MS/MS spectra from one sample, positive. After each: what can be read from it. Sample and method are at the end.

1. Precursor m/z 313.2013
> 79.054 37;
> 97.064 194 <C6H9O+>;
> 113.059 153 <C6H9O2+>;
> 125.060 999 <C7H9O2+>;
> 163.148 28;
> 223.169 495 <C14H23O2+ (C3H6O3 lost)>
-> Ion C17H29O5+, likely [M+H]+ of C17H28O5; structure open. Retention time: 11.5 min.

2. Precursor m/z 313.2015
> 81.070 29;
> 97.065 199 <C6H9O+>;
> 99.044 39;
> 113.060 142 <C6H9O2+>;
> 125.060 999 <C7H9O2+>;
> 163.149 31;
> 223.169 532 <C14H23O2+ (C3H6O3 lost)>
-> Ion C17H29O5+, likely [M+H]+ of C17H28O5; structure open. Retention time: 11.6 min.

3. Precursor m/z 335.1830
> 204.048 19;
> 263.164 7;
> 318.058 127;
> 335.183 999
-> Ion formula probably C17H28NaO5+. Another ion of the same compound would help confirm this. Retention time: 11.6 min.

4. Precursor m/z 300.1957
> 130.065 68 <C9H8N+>;
> 144.081 91 <C10H10N+>;
> 159.068 321 <C10H9NO+•>;
> 173.083 414 <C11H11NO+•>;
> 176.071 89 <C10H10NO2+>;
> 186.092 105 <C12H12NO+>;
> 198.091 124 <C13H12NO+>;
> 200.107 94 <C13H14NO+>;
> 298.217 562;
> 300.196 999 <C19H26NO2+ (precursor)>
-> Ion C19H26NO2+, likely [M+H]+ of C19H25NO2; structure open. Retention time: 11.7 min.
Chance of each structure for C19H25NO2 [M+H]+: 1-hydroxy-3-methyl-2-[(E)-non-2-enyl]quinolin-4-one, CCCCCCC=CCc1c(C)c(=O)c2ccccc2n1O 0.48; something else 0.52

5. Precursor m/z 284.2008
> 130.065 14;
> 144.081 69 <C10H10N+>;
> 173.083 544 <C11H11NO+•>;
> 174.088 79;
> 184.076 96 <C12H10NO+>;
> 186.091 100 <C12H12NO+ (C7H14 lost)>;
> 198.091 68 <C13H12NO+ (C6H14 lost)>;
> 200.107 33 <C13H14NO+ (C6H12 lost)>;
> 212.107 22 <C14H14NO+ (C5H12 lost)>;
> 284.201 999 <C19H26NO+ (precursor)>
-> [M+H]+ of C19H25NO; best candidate, uncertain: 3-methyl-2-[(E)-non-2-enyl]-1H-quinolin-4-one, CCCCCCC=CCc1[nH]c2ccccc2c(=O)c1C. Retention time: 11.7 min.
Chance of each structure for C19H25NO [M+H]+: 3-methyl-2-[(E)-non-2-enyl]-1H-quinolin-4-one, CCCCCCC=CCc1[nH]c2ccccc2c(=O)c1C 0.62; 2-methyl-3-[(Z)-non-2-enyl]-1H-quinolin-4-one, CCCCCCC=CCc1c(C)[nH]c2ccccc2c1=O 0.06; something else 0.32

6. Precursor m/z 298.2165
> 144.081 32 <C10H10N+>;
> 159.068 337 <C10H9NO+•>;
> 173.083 166 <C11H11NO+•>;
> 184.076 55 <C12H10NO+>;
> 186.091 52 <C12H12NO+>;
> 198.091 71 <C13H12NO+>;
> 212.107 24 <C14H14NO+ (C6H14 lost)>;
> 226.122 11;
> 298.217 999 <C20H28NO+ (precursor)>
-> Tentatively CCCCCCCCC=CCc1cc(=O)c2ccccc2[nH]1 or a related isomer (C20H27NO, [M+H]+). Retention time: 11.7 min.
Chance of each structure for C20H27NO [M+H]+: CCCCCCCCC=CCc1cc(=O)c2ccccc2[nH]1 0.17; 3-ethyl-2-non-1-enyl-1H-quinolin-4-one, CCCCCCCC=Cc1[nH]c2ccccc2c(=O)c1CC 0.13; CCCCCCCC=CCc1cc(=O)c2ccccc2n1C (in silico) 0.11; 2-dec-2-enyl-3-methyl-1H-quinolin-4-one, CCCCCCCC=CCc1[nH]c2ccccc2c(=O)c1C (in silico) 0.05; something else 0.54

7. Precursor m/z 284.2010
> 130.065 13;
> 144.081 65 <C10H10N+>;
> 173.084 536 <C11H11NO+•>;
> 174.088 78;
> 184.076 137 <C12H10NO+>;
> 186.091 99 <C12H12NO+ (C7H14 lost)>;
> 198.092 74 <C13H12NO+ (C6H14 lost)>;
> 200.107 34 <C13H14NO+ (C6H12 lost)>;
> 212.107 23 <C14H14NO+ (C5H12 lost)>;
> 284.201 999 <C19H26NO+ (precursor)>
-> [M+H]+ of C19H25NO; best candidate, uncertain: 3-methyl-2-[(E)-non-2-enyl]-1H-quinolin-4-one, CCCCCCC=CCc1[nH]c2ccccc2c(=O)c1C. Class: Quinolines and derivatives. Retention time: 11.7 min.
Chance of each structure for C19H25NO [M+H]+: 3-methyl-2-[(E)-non-2-enyl]-1H-quinolin-4-one, CCCCCCC=CCc1[nH]c2ccccc2c(=O)c1C 0.62; 2-methyl-3-[(Z)-non-2-enyl]-1H-quinolin-4-one, CCCCCCC=CCc1c(C)[nH]c2ccccc2c1=O 0.06; something else 0.32

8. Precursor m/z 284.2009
> 144.081 53 <C10H10N+>;
> 173.084 484 <C11H11NO+•>;
> 174.088 65;
> 184.076 117 <C12H10NO+>;
> 186.092 86 <C12H12NO+ (C7H14 lost)>;
> 198.092 60 <C13H12NO+ (C6H14 lost)>;
> 200.107 31 <C13H14NO+ (C6H12 lost)>;
> 212.107 21 <C14H14NO+ (C5H12 lost)>;
> 284.201 999 <C19H26NO+ (precursor)>
-> [M+H]+ of C19H25NO; best candidate, uncertain: 3-methyl-2-[(E)-non-2-enyl]-1H-quinolin-4-one, CCCCCCC=CCc1[nH]c2ccccc2c(=O)c1C. Retention time: 11.8 min.
Chance of each structure for C19H25NO [M+H]+: 3-methyl-2-[(E)-non-2-enyl]-1H-quinolin-4-one, CCCCCCC=CCc1[nH]c2ccccc2c(=O)c1C 0.62; 2-methyl-3-[(Z)-non-2-enyl]-1H-quinolin-4-one, CCCCCCC=CCc1c(C)[nH]c2ccccc2c1=O 0.06; something else 0.32

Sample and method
Source: Burkholderia thailandensis
MS platform: impact II
Study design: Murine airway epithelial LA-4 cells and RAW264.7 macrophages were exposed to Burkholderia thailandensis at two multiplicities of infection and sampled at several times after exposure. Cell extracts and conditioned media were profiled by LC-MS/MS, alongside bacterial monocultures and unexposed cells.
Preparation in this study: Extracts of adherent cells and conditioned media analysed by LC-MS/MS on a Bruker impact II qTOF.
Material: bacterial culture extract
Strain: E264
Study: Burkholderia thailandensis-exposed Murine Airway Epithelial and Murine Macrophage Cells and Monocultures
